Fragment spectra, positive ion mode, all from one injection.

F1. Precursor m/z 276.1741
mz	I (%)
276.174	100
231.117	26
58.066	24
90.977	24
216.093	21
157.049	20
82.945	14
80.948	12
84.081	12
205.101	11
[M+H]+ of C20H21N; best candidate, uncertain: cyclobenzaprine, CN(C)CCC=C1c2ccccc2C=Cc2ccccc21. Retention time: 226 s.

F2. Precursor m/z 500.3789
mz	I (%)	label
59.050	100	C3H7O+
117.091	26	C6H13O2+
175.133	11	C9H19O3+
57.034	6	C3H5O+
233.174	4	C12H25O4+
115.075	4
Likely PPG (8), CC(O)COC(C)COC(C)COC(C)COC(C)COC(C)COC(C)COC(C)CO (C24H50O9, [M+NH4]+). Likely class: Organooxygen compounds. (p = 0.71). Retention time: 236 s.
Possible structures for C24H50O9 [M+NH4]+ (probability): PPG (8), CC(O)COC(C)COC(C)COC(C)COC(C)COC(C)COC(C)COC(C)CO: 71% | CC(O)COC(C)COC(C)COC(C)COCC(C)OCC(C)OCC(C)OCC(C)O: 6% | other: 23%

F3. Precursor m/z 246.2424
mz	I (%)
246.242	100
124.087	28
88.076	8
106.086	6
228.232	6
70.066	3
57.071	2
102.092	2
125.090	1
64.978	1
Ion formula C14H32NO2+; adduct and structure open. Retention time: 226 s.

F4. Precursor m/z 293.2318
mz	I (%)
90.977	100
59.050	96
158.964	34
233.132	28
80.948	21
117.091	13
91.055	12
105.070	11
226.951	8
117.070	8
Likely formula C15H32O5 ([M+H]+, ion C15H33O5+). Much of the strong signal is not assigned to this ion. Retention time: 235 s.

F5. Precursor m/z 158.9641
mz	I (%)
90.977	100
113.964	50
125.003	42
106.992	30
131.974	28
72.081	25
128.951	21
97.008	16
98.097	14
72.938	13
Likely inorganic or metal-containing ion. This scan alone may not settle the call. (p = 0.78). Retention time: 235 s.

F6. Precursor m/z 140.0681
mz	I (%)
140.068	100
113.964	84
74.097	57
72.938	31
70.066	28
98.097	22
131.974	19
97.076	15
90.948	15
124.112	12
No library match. Formula: undetermined. Retention time: 237 s.

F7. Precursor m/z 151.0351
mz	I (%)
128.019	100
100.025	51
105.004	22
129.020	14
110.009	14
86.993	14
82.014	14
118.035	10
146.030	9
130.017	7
Reads as magnesium adduct ion (MgC5H7N2O2+). (p = 0.79). Retention time: 238 s.

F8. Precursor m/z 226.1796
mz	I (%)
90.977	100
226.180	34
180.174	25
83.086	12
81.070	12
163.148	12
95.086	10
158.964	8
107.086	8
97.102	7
Ion formula probably C13H24NO2+. Much of the strong signal is not assigned to this ion. Retention time: 229 s.

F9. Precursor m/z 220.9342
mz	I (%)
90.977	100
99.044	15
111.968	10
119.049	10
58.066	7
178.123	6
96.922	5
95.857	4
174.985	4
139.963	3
Likely inorganic or metal-containing ion. (p = 0.80). Retention time: 242 s.

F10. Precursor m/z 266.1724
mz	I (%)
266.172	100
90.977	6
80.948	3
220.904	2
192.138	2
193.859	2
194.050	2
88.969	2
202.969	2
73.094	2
Ion formula C13H25NNaO3+; adduct and structure open. Another ion of the same compound would help confirm this. Retention time: 229 s.

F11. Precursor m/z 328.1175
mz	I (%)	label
282.076	100	C16H12NO4+ (loss of C2H6O)
300.086	100	C16H14NO5+ (loss of C2H4)
284.092	40	C16H14NO4+ (loss of C2H4O)
302.102	33	C16H16NO5+ (loss of C2H2)
301.089	23
283.079	19
90.977	15
80.948	12
288.154	11
220.935	10
Likely formula C18H17NO5 ([M+H]+, ion C18H18NO5+). This scan alone may not settle the call. (p = 0.87). Retention time: 228 s.

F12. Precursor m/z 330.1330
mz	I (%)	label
302.102	100	C16H16NO5+ (loss of C2H4)
284.092	87	C16H14NO4+ (loss of C2H6O)
80.948	22
285.095	18
303.105	16
283.079	12
301.090	10
149.060	9	C9H9O2+
90.977	7
263.122	4
Likely formula C18H19NO5 ([M+H]+, ion C18H20NO5+). This scan alone may not settle the call. (p = 0.92). Retention time: 226 s.

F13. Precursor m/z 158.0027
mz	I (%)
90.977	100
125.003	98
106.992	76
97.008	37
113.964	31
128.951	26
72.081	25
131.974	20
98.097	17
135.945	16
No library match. Formula: undetermined. Retention time: 225 s.

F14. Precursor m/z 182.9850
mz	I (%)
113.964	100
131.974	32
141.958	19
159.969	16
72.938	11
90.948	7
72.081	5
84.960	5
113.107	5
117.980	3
Likely inorganic or metal-containing ion. (p = 0.80). Retention time: 236 s.

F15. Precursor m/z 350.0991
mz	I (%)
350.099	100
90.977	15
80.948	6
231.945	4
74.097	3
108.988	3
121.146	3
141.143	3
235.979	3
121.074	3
Ion formula C18H17NNaO5+; adduct and structure open. Another ion of the same compound would help confirm this. Retention time: 232 s.

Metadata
Acquired on: Q Exactive
Run type: pooled QC
Title: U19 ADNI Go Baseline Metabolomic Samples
